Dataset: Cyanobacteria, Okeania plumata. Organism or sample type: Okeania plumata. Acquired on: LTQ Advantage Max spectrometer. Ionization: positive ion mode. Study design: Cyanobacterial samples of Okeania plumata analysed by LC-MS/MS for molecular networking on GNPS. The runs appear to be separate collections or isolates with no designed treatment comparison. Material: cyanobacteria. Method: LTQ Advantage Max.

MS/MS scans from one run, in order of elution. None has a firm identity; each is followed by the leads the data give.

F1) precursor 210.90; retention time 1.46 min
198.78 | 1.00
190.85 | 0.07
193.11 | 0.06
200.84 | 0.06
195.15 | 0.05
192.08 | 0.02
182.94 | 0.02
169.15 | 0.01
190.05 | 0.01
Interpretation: Likely inorganic or metal-containing ion. Estimated probability 0.65.

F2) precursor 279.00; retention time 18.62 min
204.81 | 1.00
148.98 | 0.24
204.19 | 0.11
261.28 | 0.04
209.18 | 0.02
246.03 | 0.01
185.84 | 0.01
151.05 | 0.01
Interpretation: Likely inorganic or metal-containing ion. Estimated probability 0.65.
